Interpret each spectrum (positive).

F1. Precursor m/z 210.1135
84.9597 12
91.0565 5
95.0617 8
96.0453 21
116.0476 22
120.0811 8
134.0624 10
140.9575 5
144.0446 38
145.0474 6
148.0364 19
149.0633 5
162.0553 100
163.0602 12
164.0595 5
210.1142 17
Ion formula probably C11H16NO3+. This spectrum alone may not be enough to confirm it. Retention 1.4 min.
Annotated peaks: 96.0453 C5H6NO+ | 120.0811 C8H10N+ loss of C3H6O3 | 144.0446 C9H6NO+ loss of C2H10O2 | 162.0553 C9H8NO2+ loss of C2H8O | 210.1142 C11H16NO3+ (precursor)

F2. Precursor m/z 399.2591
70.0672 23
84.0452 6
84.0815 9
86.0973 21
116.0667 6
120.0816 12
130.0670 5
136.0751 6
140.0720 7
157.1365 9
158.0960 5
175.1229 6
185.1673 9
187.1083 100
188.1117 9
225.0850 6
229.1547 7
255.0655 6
C19H35N4O5+; most likely C19H34N4O5 as [M+H]+. No structure assigned. Class: Polypeptides. Retention 1.7 min.
Annotated peaks: 84.0452 C4H6NO+ | 84.0815 C5H10N+ | 86.0973 C5H12N+ | 120.0816 C8H10N+ | 140.0720 C7H10NO2+ | 175.1229 C11H15N2+ | 187.1083 C8H15N2O3+ | 229.1547 C11H21N2O3+
Candidates for C19H34N4O5 [M+H]+, with the chance of each: CCC(C)C(NC(=O)C(N)C(C)C)C(=O)N1CCCC1C(=O)NC(C)C(=O)O (in silico): 0.07 | CC(C)CC(N)C(=O)NC(C(=O)N1CCCC1C(=O)NC(C)C(=O)O)C(C)C (in silico): 0.05 | CCC(C)C(N)C(=O)NC(C(=O)N1CCCC1C(=O)NC(C)C(=O)O)C(C)C (in silico): 0.03 | CC(C)CC(NC(=O)C(N)C(C)C)C(=O)N1CCCC1C(=O)NC(C)C(=O)O (in silico): 0.03 | none of these: 0.82

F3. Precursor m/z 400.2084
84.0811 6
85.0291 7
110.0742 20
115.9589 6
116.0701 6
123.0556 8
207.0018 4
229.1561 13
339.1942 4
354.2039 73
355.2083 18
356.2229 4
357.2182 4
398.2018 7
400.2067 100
Precursor loses CH2O2 to 354.2039. Small ions: 85.0291 C4H5O2+, 84.0811 C5H10N+. Retention 2.0 min.

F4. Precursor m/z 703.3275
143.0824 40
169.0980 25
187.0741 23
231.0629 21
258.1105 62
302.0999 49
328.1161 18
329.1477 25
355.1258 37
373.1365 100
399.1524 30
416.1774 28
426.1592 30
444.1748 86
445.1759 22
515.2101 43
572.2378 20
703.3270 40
C28H47N8O13+; most likely C28H46N8O13 as [M+H]+. No structure assigned. Class: Polypeptides. Retention 2.5 min.
Annotated peaks: 143.0824 C6H11N2O2+ | 169.0980 C8H13N2O2+ | 187.0741 C8H7N6+ | 426.1592 C12H24N7O10+ | 703.3270 C28H47N8O13+ (precursor)

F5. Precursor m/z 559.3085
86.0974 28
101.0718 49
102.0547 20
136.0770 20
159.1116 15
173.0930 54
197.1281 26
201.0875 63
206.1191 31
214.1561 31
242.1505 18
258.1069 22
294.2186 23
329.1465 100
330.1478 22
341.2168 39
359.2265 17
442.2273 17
Small ions: 136.0770 C8H10NO+, 102.0547 C4H8NO2+, 101.0718 C4H9N2O+, 86.0974 C5H12N+. Retention 2.7 min.

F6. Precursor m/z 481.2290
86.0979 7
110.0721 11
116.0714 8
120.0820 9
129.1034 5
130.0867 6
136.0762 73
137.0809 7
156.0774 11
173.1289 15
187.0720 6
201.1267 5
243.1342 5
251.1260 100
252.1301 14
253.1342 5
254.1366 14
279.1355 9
Small ions: 156.0774 C6H10N3O2+, 129.1034 C6H13N2O+, 120.0820 C8H10N+, 116.0714 C5H10NO2+. Retention 2.8 min.

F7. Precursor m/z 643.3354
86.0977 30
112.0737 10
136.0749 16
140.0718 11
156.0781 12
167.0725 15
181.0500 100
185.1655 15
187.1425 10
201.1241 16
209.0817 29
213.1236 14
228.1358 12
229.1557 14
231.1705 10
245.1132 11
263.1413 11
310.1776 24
Small ions: 140.0718 C7H10NO2+, 86.0977 C5H12N+. Retention 3.6 min.

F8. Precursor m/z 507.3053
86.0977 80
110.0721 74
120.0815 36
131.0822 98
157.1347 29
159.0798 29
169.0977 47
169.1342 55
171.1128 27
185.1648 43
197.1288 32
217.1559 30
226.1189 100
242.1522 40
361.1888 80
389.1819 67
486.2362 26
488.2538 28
Small ions: 157.1347 C8H17N2O+, 131.0822 C5H11N2O2+, 120.0815 C8H10N+, 86.0977 C5H12N+. Retention 3.8 min.

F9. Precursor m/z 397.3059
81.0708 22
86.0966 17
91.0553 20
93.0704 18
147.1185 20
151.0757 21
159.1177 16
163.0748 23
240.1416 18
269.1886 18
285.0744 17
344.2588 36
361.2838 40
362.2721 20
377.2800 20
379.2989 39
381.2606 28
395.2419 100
Small ions: 159.1177 C12H15+, 147.1185 C11H15+, 93.0704 C7H9+, 91.0553 C7H7+, 86.0966 C5H12N+, 81.0708 C6H9+. Retention 3.8 min.

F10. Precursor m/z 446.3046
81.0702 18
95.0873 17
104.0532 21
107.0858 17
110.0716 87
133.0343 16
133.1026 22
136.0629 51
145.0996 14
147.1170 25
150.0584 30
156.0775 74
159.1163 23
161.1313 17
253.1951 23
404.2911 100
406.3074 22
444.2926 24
Small ions: 147.1170 C11H15+, 133.1026 C10H13+, 110.0716 C5H8N3+, 107.0858 C8H11+, 81.0702 C6H9+. Retention 4.1 min.

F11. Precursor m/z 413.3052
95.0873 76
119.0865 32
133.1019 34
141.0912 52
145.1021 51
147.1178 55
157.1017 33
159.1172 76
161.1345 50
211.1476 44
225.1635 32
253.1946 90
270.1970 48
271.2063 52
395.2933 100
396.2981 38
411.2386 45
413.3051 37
Composition C27H41O3+; not identified further. Class: Steroids and steroid derivatives. A better scan would help confirm this. Retention 4.4 min.
Annotated peaks: 119.0865 C9H11+ | 133.1019 C10H13+ | 141.0912 C8H13O2+ | 145.1021 C11H13+ | 147.1178 C11H15+ | 157.1017 C12H13+ | 159.1172 C12H15+ | 271.2063 C19H27O+ | 413.3051 C27H41O3+ (precursor)

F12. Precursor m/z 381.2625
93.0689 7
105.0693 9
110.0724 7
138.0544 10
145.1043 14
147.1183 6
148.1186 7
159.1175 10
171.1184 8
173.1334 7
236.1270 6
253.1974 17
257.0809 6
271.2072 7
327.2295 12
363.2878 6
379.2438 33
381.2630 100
Small ions: 173.1334 C13H17+, 171.1184 C13H15+, 159.1175 C12H15+, 147.1183 C11H15+. Retention 4.7 min.

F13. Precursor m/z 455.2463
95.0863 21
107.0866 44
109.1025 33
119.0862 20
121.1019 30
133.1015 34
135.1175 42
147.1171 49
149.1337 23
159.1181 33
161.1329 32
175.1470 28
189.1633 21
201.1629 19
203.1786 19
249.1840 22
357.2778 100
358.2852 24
Composition C24H39O6S+; not identified further. Class: Steroids and steroid derivatives. Retention 4.9 min.
Annotated peaks: 95.0863 C7H11+ | 107.0866 C8H11+ | 109.1025 C8H13+ | 119.0862 C9H11+ | 121.1019 C9H13+ | 133.1015 C10H13+ | 135.1175 C10H15+ | 147.1171 C11H15+ | 149.1337 C11H17+ | 159.1181 C12H15+ | 161.1329 C12H17+

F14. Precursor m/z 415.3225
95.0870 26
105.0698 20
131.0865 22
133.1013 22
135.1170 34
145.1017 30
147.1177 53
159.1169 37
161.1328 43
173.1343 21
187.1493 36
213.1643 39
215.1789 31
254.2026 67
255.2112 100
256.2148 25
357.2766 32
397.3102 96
[M+H-2H2O]+ of C27H46O5; a weak lead is CC(CCCC(C)C1C(O)CC2C3C(O)CC4CC(O)CCC4(C)C3CCC21C)C(=O)O or something close to it. Class: Steroids and steroid derivatives. Retention 5.3 min.
Annotated peaks: 95.0870 C7H11+ | 105.0698 C8H9+ | 131.0865 C10H11+ | 133.1013 C10H13+ | 135.1170 C10H15+ | 145.1017 C11H13+ | 147.1177 C11H15+ | 159.1169 C12H15+ | 161.1328 C12H17+ | 173.1343 C13H17+ | 187.1493 C14H19+ | 213.1643 C16H21+ | 255.2112 C19H27+ | 397.3102 C27H41O2+ loss of H2O
Candidates for C27H46O5 [M+H-2H2O]+, with the chance of each: CC(CCCC(C)C1C(O)CC2C3C(O)CC4CC(O)CCC4(C)C3CCC21C)C(=O)O: 0.40 | trihydroxycholestanoic acid, CC(CCCC(C)C1CCC2C3C(O)CC4CC(O)CCC4(C)C3CC(O)C12C)C(=O)O: 0.11 | CC(CCCC(C)C1CC(O)C2C3C(O)CC4CC(O)CCC4(C)C3CCC12C)C(=O)O: 0.05 | 1beta,3alpha,7alpha-trihydroxy-5beta-cholestan-26-oic acid, CC(CCCC(C)C1CCC2C3C(O)CC4CC(O)CC(O)C4(C)C3CCC12C)C(=O)O: 0.03 | none of these: 0.41

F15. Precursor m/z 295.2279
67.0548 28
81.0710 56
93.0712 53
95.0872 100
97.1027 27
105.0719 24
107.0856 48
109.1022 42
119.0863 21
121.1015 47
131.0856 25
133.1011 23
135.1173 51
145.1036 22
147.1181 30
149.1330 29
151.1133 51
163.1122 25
Composition C18H31O3+; not identified further. Retention 5.5 min.
Annotated peaks: 67.0548 C5H7+ | 81.0710 C6H9+ | 93.0712 C7H9+ | 107.0856 C8H11+ | 109.1022 C8H13+ | 119.0863 C9H11+ | 121.1015 C9H13+ | 131.0856 C10H11+ | 133.1011 C10H13+ | 135.1173 C10H15+ | 147.1181 C11H15+ | 149.1330 C11H17+ | 151.1133 C10H15O+ | 163.1122 C11H15O+

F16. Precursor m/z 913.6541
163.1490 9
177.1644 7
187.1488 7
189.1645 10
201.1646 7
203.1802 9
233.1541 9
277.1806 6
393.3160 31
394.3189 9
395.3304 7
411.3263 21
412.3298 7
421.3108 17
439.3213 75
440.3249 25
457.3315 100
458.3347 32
Ion formula probably C58H89O8+. This ion alone may not settle the call. Retention 6.5 min.
Annotated peaks: 163.1490 C12H19+ | 177.1644 C13H21+ | 187.1488 C14H19+ | 189.1645 C14H21+ | 201.1646 C15H21+ | 203.1802 C15H23+ | 233.1541 C15H21O2+ | 277.1806 C17H25O3+ | 393.3160 C28H41O+ | 411.3263 C28H43O2+ | 421.3108 C29H41O2+ | 439.3213 C29H43O3+ | 457.3315 C29H45O4+

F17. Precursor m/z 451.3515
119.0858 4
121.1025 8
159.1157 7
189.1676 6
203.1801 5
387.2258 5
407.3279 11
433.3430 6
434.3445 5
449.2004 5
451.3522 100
Ion formula probably C24H48N2NaO4+. Retention 7.1 min.

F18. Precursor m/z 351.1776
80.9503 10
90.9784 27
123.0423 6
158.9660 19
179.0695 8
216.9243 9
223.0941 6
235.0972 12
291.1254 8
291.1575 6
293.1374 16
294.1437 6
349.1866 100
Ion formula probably C17H28NaO6+. This spectrum alone may not be enough to confirm it. Some main peaks are unassigned, so the spectrum may be mixed. Retention 10.8 min.

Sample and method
Organism: Mus musculus
Instrument: maXis
Study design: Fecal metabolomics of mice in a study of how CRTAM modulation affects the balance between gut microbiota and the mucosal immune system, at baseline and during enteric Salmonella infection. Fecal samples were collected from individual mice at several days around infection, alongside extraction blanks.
Sample metadata: extract: 50% methanol; treatment: Salmonella infection; time: day 10; health: healthy; sex: female; material: feces; method: C18 reverse phase, positive ESI, Bruker maXis Impact
Data set: SEED - Mouse Fecal Samples
MassIVE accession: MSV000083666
